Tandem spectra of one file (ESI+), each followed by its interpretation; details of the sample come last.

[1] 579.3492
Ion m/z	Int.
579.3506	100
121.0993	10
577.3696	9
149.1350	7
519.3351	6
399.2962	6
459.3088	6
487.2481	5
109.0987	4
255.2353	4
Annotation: Formula: undetermined. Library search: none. RT = 294 s

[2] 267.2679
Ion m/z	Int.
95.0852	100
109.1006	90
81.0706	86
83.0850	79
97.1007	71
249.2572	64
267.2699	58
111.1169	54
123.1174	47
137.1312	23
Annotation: Losses from the precursor: H2O to 249.2572. Tentative formulas, best first: C18H35O+ (77% of fragment height). Under C18H35O+: fragment formulas: 249.2572 C18H33+, 123.1174 C9H15+, 111.1169 C8H15+, 109.1006 C8H13+, 97.1007 C7H13+, 95.0852 C7H11+, 83.0850 C6H11+, 81.0706 C6H9+. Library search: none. RT = 312 s

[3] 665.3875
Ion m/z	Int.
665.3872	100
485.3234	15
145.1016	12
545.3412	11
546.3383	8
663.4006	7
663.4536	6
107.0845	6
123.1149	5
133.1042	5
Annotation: Tentative composition C36H57O11+. RT = 297 s

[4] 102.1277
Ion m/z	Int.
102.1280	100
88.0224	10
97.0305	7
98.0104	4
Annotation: The ion is C6H16N+. RT = 310 s

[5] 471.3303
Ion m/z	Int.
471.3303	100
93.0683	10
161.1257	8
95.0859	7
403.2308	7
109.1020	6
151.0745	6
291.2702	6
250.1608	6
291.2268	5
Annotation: Tentative composition C24H48NaO7+. This ion alone may not settle the call. RT = 312 s

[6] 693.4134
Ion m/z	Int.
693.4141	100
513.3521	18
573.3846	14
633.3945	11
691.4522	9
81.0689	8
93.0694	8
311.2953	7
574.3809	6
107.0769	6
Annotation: Losses from the precursor: C2H4O2 to 633.3945, C6H12O6 to 513.3521. Fragments with one fitting formula: 93.0694 C7H9+. Formula: undetermined. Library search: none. RT = 316 s

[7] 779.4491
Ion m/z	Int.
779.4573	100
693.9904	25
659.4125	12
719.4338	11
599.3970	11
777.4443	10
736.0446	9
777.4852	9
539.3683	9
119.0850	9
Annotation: Fragments with one fitting formula: 119.0850 C9H11+. Formula: undetermined. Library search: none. RT = 315 s

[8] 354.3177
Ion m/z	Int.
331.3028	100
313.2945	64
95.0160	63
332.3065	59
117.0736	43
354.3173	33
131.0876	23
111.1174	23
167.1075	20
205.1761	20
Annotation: Fragments with one fitting formula: 111.1174 C8H15+. Formula: undetermined. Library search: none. RT = 305 s

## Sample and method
Acquired on: maXis
Sample metadata: run type: blank
Data set: AMG 500 09202016
Accession: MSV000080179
